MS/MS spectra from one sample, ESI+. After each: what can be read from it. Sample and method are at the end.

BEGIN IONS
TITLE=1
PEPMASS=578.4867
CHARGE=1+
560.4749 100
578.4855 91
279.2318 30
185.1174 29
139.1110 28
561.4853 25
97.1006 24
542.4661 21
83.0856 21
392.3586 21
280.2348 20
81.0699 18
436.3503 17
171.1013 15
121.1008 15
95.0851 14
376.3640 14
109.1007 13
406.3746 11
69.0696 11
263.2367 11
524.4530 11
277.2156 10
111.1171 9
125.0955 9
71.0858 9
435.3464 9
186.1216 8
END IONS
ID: Neutral losses: H2O to 560.4749, 2 H2O to 542.4661. Fragments with one fitting formula: 171.1013 C9H15O3+, 125.0955 C8H13O+, 121.1008 C9H13+, 111.1171 C8H15+, 109.1007 C8H13+, 97.1006 C7H13+, 95.0851 C7H11+, 83.0856 C6H11+, 81.0699 C6H9+, 71.0858 C5H11+, 69.0696 C5H9+. No formula scored well. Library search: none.

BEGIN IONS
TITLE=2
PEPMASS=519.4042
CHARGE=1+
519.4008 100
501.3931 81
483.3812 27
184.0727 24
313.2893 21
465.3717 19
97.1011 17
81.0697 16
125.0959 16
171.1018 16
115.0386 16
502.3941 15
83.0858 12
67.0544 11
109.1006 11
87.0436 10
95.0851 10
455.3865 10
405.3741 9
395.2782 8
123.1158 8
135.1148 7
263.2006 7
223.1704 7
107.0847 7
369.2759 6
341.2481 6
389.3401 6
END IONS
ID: Neutral losses: H2O to 501.3931, 3 H2O to 465.3717. Fragments with one fitting formula: 171.1018 C9H15O3+, 125.0959 C8H13O+, 115.0386 C5H7O3+, 109.1006 C8H13+, 97.1011 C7H13+, 95.0851 C7H11+, 87.0436 C4H7O2+, 83.0858 C6H11+, 81.0697 C6H9+, 67.0544 C5H7+. No formula scored well. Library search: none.

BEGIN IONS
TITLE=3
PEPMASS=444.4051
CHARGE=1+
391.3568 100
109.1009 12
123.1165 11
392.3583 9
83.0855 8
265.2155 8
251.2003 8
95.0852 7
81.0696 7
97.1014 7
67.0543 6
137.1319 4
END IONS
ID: Tentative composition C26H54NO4+.
Annotated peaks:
- 391.3568: C26H47O2+ (loss of 2 H2O + NH3)
- 137.1319: C10H17+
- 123.1165: C9H15+
- 109.1009: C8H13+
- 97.1014: C7H13+
- 95.0852: C7H11+
- 83.0855: C6H11+
- 81.0696: C6H9+
- 67.0543: C5H7+

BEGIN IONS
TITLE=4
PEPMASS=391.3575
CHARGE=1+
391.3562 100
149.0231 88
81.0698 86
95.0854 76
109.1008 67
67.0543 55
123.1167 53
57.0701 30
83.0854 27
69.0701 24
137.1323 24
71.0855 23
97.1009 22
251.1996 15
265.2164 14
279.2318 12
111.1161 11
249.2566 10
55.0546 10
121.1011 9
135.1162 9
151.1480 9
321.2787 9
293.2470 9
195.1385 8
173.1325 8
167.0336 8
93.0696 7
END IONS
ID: Composition C26H47O2+; not identified further. Class: Fatty Acyls.
Annotated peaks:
- 391.3562: C26H47O2+ (precursor)
- 321.2787: C21H37O2+ (loss of C5H10)
- 293.2470: C19H33O2+ (loss of C7H14)
- 279.2318: C18H31O2+
- 265.2164: C17H29O2+
- 251.1996: C16H27O2+
- 249.2566: C18H33+
- 195.1385: C12H19O2+
- 173.1325: C13H17+
- 151.1480: C11H19+
- 137.1323: C10H17+
- 135.1162: C10H15+
- 123.1167: C9H15+
- 121.1011: C9H13+
- 111.1161: C8H15+
- 109.1008: C8H13+
- 97.1009: C7H13+
- 95.0854: C7H11+
- 93.0696: C7H9+
- 83.0854: C6H11+
- 81.0698: C6H9+
- 71.0855: C5H11+
- 69.0701: C5H9+
- 67.0543: C5H7+
- 57.0701: C4H9+
- 55.0546: C4H7+

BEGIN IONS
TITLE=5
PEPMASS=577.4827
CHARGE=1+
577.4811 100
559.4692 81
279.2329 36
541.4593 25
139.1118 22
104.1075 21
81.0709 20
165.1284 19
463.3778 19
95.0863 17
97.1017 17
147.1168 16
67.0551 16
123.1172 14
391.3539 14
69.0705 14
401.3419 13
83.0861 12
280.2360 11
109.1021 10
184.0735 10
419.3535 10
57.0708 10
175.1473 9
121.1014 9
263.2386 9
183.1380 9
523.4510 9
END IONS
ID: Composition C36H65O5+; not identified further.
Annotated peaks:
- 577.4811: C36H65O5+ (precursor)
- 541.4593: C36H61O3+ (loss of 2 H2O)
- 523.4510: C36H59O2+ (loss of 3 H2O)
- 463.3778: C29H51O4+
- 401.3419: C27H45O2+
- 184.0735: C9H12O4+•
- 183.1380: C11H19O2+
- 175.1473: C13H19+
- 147.1168: C11H15+
- 139.1118: C9H15O+
- 123.1172: C9H15+
- 121.1014: C9H13+
- 97.1017: C7H13+
- 95.0863: C7H11+
- 83.0861: C6H11+
- 69.0705: C5H9+
- 67.0551: C5H7+
- 57.0708: C4H9+

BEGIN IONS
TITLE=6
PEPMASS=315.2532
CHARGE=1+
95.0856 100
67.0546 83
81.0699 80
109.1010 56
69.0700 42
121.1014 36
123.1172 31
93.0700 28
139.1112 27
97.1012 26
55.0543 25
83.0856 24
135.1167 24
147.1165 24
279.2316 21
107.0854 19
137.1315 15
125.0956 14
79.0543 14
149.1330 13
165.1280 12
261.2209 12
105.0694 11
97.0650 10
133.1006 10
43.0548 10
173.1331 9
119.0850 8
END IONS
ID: Tentatively the lipid FA 18:1;O2 (C18H34O4, [M+H]+).
Annotated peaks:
- 279.2316: C18H31O2+ (loss of 2 H2O)
- 261.2209: C18H29O+ (loss of 3 H2O)
- 173.1331: C13H17+
- 165.1280: C11H17O+
- 149.1330: C11H17+
- 147.1165: C11H15+
- 139.1112: C9H15O+
- 137.1315: C10H17+
- 135.1167: C10H15+
- 133.1006: C10H13+
- 125.0956: C8H13O+
- 123.1172: C9H15+
- 121.1014: C9H13+
- 119.0850: C9H11+
- 109.1010: C8H13+
- 107.0854: C8H11+
- 105.0694: C8H9+
- 97.1012: C7H13+
- 97.0650: C6H9O+
- 95.0856: C7H11+
- 93.0700: C7H9+
- 83.0856: C6H11+
- 81.0699: C6H9+
- 79.0543: C6H7+
- 69.0700: C5H9+
- 67.0546: C5H7+
- 55.0543: C4H7+
- 43.0548: C3H7+

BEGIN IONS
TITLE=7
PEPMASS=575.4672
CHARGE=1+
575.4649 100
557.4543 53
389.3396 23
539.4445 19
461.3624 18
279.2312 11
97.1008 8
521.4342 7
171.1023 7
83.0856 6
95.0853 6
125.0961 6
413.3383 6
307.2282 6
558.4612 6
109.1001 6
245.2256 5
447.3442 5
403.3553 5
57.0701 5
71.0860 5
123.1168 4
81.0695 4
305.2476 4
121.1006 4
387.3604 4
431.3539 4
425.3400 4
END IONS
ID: Tentative composition C36H63O5+.
Annotated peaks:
- 575.4649: C36H63O5+ (precursor)
- 557.4543: C36H61O4+ (loss of H2O)
- 539.4445: C36H59O3+ (loss of 2 H2O)
- 521.4342: C36H57O2+ (loss of 3 H2O)
- 461.3624: C29H49O4+
- 403.3553: C27H47O2+
- 389.3396: C26H45O2+
- 387.3604: C27H47O+
- 305.2476: C20H33O2+
- 279.2312: C18H31O2+
- 245.2256: C18H29+
- 171.1023: C9H15O3+
- 125.0961: C8H13O+
- 123.1168: C9H15+
- 121.1006: C9H13+
- 109.1001: C8H13+
- 97.1008: C7H13+
- 95.0853: C7H11+
- 83.0856: C6H11+
- 81.0695: C6H9+
- 71.0860: C5H11+
- 57.0701: C4H9+

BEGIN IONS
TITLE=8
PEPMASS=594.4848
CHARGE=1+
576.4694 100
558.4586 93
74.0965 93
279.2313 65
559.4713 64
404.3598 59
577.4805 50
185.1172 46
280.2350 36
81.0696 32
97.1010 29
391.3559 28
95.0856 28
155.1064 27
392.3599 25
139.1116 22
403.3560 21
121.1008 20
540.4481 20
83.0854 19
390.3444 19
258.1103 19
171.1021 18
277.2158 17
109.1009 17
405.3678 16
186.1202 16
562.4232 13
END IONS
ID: Fragments with one fitting formula: 155.1064 C9H15O2+, 139.1116 C9H15O+, 121.1008 C9H13+, 109.1009 C8H13+, 97.1010 C7H13+, 95.0856 C7H11+, 83.0854 C6H11+, 81.0696 C6H9+, 74.0965 C4H12N+. No formula scored well. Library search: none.

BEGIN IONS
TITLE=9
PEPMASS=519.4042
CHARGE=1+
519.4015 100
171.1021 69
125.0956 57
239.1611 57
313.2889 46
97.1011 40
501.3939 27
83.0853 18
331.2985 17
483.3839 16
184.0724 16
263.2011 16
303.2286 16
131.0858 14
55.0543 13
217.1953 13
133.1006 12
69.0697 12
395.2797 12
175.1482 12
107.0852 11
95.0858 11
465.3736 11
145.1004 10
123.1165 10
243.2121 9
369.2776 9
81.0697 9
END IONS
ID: Neutral losses: H2O to 501.3939, 2 H2O to 483.3839. Fragments with one fitting formula: 133.1006 C10H13+, 131.0858 C10H11+, 125.0956 C8H13O+, 123.1165 C9H15+, 107.0852 C8H11+, 97.1011 C7H13+, 95.0858 C7H11+, 83.0853 C6H11+, 81.0697 C6H9+, 69.0697 C5H9+, 55.0543 C4H7+. No formula scored well. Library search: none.

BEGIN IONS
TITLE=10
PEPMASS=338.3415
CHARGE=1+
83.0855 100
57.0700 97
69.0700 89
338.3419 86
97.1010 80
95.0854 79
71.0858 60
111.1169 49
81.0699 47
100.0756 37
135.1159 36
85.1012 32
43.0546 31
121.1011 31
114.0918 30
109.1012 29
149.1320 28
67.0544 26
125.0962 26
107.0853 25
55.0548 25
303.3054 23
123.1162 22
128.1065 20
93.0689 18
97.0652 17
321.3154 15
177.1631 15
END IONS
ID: Likely formula C22H43NO ([M+H]+, ion C22H44NO+). Class: Fatty Acyls.
Annotated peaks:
- 338.3419: C22H44NO+ (precursor)
- 321.3154: C22H41O+ (loss of NH3)
- 177.1631: C13H21+
- 149.1320: C11H17+
- 135.1159: C10H15+
- 128.1065: C7H14NO+
- 125.0962: C8H13O+
- 123.1162: C9H15+
- 121.1011: C9H13+
- 114.0918: C6H12NO+
- 111.1169: C8H15+
- 109.1012: C8H13+
- 107.0853: C8H11+
- 100.0756: C5H10NO+
- 97.1010: C7H13+
- 97.0652: C6H9O+
- 95.0854: C7H11+
- 93.0689: C7H9+
- 85.1012: C6H13+
- 83.0855: C6H11+
- 81.0699: C6H9+
- 71.0858: C5H11+
- 69.0700: C5H9+
- 67.0544: C5H7+
- 57.0700: C4H9+
- 55.0548: C4H7+
- 43.0546: C3H7+

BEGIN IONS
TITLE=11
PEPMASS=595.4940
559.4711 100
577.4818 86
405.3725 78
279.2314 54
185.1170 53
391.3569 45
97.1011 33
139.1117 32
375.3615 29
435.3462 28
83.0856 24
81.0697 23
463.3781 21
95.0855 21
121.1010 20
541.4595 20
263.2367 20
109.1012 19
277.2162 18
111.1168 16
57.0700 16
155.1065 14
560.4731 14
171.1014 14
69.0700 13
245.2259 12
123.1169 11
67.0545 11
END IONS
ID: Tentative composition C36H67O6+.
Chance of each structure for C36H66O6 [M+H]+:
- 13% CCCCCCC1C=CC(CCCCCCCC(=O)O)C(C(O)C(O)CCCCCCCC(=O)O)C1CCCCCC (in silico)
- 4% CCCCCCC(O)CC=CCCCCCCC(C(=O)O)C(=CCC(O)CCCCCC)CCCCCCCC(=O)O
- 4% CCCCCCC(O)CC=CCCCCCCC(C(=O)O)C(=CCCCCCCCCO)CCCCCCCC(=O)O
- 79% something else
Annotated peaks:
- 577.4818: C36H65O5+ (loss of H2O)
- 559.4711: C36H63O4+ (loss of 2 H2O)
- 541.4595: C36H61O3+ (loss of 3 H2O)
- 463.3781: C29H51O4+
- 435.3462: C27H47O4+
- 405.3725: C27H49O2+
- 391.3569: C26H47O2+
- 375.3615: C26H47O+
- 279.2314: C18H31O2+
- 277.2162: C18H29O2+
- 263.2367: C18H31O+
- 245.2259: C18H29+
- 185.1170: C10H17O3+
- 171.1014: C9H15O3+
- 155.1065: C9H15O2+
- 139.1117: C9H15O+
- 123.1169: C9H15+
- 121.1010: C9H13+
- 111.1168: C8H15+
- 109.1012: C8H13+
- 97.1011: C7H13+
- 95.0855: C7H11+
- 83.0856: C6H11+
- 81.0697: C6H9+
- 69.0700: C5H9+
- 67.0545: C5H7+
- 57.0700: C4H9+

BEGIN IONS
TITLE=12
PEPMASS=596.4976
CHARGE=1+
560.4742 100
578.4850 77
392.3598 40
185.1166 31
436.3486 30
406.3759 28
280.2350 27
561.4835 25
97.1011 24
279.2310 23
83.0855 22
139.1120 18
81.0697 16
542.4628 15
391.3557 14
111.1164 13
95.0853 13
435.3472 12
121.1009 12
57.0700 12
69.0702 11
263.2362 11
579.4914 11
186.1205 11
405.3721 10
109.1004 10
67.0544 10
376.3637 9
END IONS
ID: Fragments with one fitting formula: 139.1120 C9H15O+, 121.1009 C9H13+, 111.1164 C8H15+, 97.1011 C7H13+, 95.0853 C7H11+, 83.0855 C6H11+, 81.0697 C6H9+, 69.0702 C5H9+, 67.0544 C5H7+, 57.0700 C4H9+. No formula scored well. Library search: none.

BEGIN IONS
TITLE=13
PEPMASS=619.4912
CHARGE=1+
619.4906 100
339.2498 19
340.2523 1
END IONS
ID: Tentative composition C36H68NaO6+.
Annotated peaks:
- 619.4906: C36H68NaO6+ (precursor)
- 339.2498: C18H36NaO4+

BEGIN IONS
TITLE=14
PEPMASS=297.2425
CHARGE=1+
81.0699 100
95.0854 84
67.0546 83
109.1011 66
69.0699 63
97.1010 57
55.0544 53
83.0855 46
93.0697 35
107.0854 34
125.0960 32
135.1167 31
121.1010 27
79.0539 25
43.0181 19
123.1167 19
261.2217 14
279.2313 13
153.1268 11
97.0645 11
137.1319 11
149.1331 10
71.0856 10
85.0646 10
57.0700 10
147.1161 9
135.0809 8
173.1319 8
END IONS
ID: Tentatively the lipid FA 18:1;O2 (C18H34O4, [M+H-H2O]+).
Annotated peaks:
- 279.2313: C18H31O2+ (loss of H2O)
- 261.2217: C18H29O+ (loss of 2 H2O)
- 153.1268: C10H17O+
- 149.1331: C11H17+
- 147.1161: C11H15+
- 137.1319: C10H17+
- 135.1167: C10H15+
- 135.0809: C9H11O+
- 125.0960: C8H13O+
- 123.1167: C9H15+
- 121.1010: C9H13+
- 109.1011: C8H13+
- 107.0854: C8H11+
- 97.1010: C7H13+
- 97.0645: C6H9O+
- 95.0854: C7H11+
- 93.0697: C7H9+
- 85.0646: C5H9O+
- 83.0855: C6H11+
- 81.0699: C6H9+
- 79.0539: C6H7+
- 71.0856: C5H11+
- 69.0699: C5H9+
- 67.0546: C5H7+
- 57.0700: C4H9+
- 55.0544: C4H7+
- 43.0181: C2H3O+

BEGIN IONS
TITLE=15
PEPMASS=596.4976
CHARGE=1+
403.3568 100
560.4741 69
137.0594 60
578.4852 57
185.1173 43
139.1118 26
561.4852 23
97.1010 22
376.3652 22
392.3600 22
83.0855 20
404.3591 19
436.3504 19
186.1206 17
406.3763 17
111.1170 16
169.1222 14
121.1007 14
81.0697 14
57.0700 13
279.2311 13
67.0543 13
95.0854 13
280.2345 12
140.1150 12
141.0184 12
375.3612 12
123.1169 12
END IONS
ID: Tentative composition C36H67O6+. What was isolated is the M+1 isotope of that ion.

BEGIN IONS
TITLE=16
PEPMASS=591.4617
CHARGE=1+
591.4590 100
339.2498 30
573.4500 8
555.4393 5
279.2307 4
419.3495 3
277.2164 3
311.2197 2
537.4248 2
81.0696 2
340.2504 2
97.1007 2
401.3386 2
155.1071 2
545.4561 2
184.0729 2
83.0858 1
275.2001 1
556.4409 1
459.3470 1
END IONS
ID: Neutral losses: H2O to 573.4500, 2 H2O to 555.4393. Fragments with one fitting formula: 97.1007 C7H13+, 81.0696 C6H9+. No formula scored well. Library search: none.

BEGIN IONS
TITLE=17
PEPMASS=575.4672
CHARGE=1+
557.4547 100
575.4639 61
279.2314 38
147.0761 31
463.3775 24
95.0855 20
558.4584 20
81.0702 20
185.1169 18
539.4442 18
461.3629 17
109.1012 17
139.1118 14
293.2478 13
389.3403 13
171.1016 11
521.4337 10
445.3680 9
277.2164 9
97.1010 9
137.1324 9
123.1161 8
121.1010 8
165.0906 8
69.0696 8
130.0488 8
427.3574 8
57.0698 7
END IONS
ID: Tentative composition C36H63O5+. Another ion of the same compound would help confirm this.
Annotated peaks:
- 575.4639: C36H63O5+ (precursor)
- 557.4547: C36H61O4+ (loss of H2O)
- 539.4442: C36H59O3+ (loss of 2 H2O)
- 521.4337: C36H57O2+ (loss of 3 H2O)
- 463.3775: C29H51O4+
- 461.3629: C29H49O4+
- 445.3680: C29H49O3+
- 427.3574: C29H47O2+
- 389.3403: C26H45O2+
- 293.2478: C19H33O2+
- 279.2314: C18H31O2+
- 277.2164: C18H29O2+
- 185.1169: C10H17O3+
- 171.1016: C9H15O3+
- 165.0906: C10H13O2+
- 139.1118: C9H15O+
- 137.1324: C10H17+
- 123.1161: C9H15+
- 121.1010: C9H13+
- 109.1012: C8H13+
- 97.1010: C7H13+
- 95.0855: C7H11+
- 81.0702: C6H9+
- 69.0696: C5H9+
- 57.0698: C4H9+

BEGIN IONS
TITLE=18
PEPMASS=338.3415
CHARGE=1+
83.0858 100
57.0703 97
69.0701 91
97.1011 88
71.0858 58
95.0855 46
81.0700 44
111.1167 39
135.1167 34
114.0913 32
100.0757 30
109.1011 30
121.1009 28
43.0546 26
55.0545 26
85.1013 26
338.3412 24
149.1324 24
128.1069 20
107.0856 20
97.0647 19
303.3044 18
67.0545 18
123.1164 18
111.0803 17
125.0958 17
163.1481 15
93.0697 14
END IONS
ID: Likely formula C22H43NO ([M+H]+, ion C22H44NO+). Class: Fatty Acyls.
Annotated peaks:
- 338.3412: C22H44NO+ (precursor)
- 303.3044: C22H39+ (loss of H2O + NH3)
- 163.1481: C12H19+
- 149.1324: C11H17+
- 135.1167: C10H15+
- 128.1069: C7H14NO+
- 125.0958: C8H13O+
- 123.1164: C9H15+
- 121.1009: C9H13+
- 114.0913: C6H12NO+
- 111.1167: C8H15+
- 111.0803: C7H11O+
- 109.1011: C8H13+
- 107.0856: C8H11+
- 100.0757: C5H10NO+
- 97.1011: C7H13+
- 97.0647: C6H9O+
- 95.0855: C7H11+
- 93.0697: C7H9+
- 85.1013: C6H13+
- 83.0858: C6H11+
- 81.0700: C6H9+
- 71.0858: C5H11+
- 69.0701: C5H9+
- 67.0545: C5H7+
- 57.0703: C4H9+
- 55.0545: C4H7+
- 43.0546: C3H7+

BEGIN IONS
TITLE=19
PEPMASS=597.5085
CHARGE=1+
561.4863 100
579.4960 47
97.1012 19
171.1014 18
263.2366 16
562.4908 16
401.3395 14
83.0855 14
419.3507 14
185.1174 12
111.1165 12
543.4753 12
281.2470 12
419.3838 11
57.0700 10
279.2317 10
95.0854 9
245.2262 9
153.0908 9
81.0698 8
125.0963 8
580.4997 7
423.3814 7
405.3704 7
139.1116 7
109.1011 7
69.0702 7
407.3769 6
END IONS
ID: Tentative composition C36H69O6+. This spectrum alone may not be enough to confirm it.
Annotated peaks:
- 579.4960: C36H67O5+ (loss of H2O)
- 561.4863: C36H65O4+ (loss of 2 H2O)
- 543.4753: C36H63O3+ (loss of 3 H2O)
- 423.3814: C27H51O3+
- 281.2470: C18H33O2+
- 279.2317: C18H31O2+
- 263.2366: C18H31O+
- 245.2262: C18H29+
- 185.1174: C10H17O3+
- 171.1014: C9H15O3+
- 153.0908: C9H13O2+
- 139.1116: C9H15O+
- 125.0963: C8H13O+
- 111.1165: C8H15+
- 109.1011: C8H13+
- 97.1012: C7H13+
- 95.0854: C7H11+
- 83.0855: C6H11+
- 81.0698: C6H9+
- 69.0702: C5H9+
- 57.0700: C4H9+

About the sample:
Sample origin: Homo sapiens
Instrument: 6545 Q-TOF LC/MS
Study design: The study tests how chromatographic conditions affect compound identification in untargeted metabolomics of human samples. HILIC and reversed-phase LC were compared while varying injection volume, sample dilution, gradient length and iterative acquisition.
Dose: 20 uL injection
Title: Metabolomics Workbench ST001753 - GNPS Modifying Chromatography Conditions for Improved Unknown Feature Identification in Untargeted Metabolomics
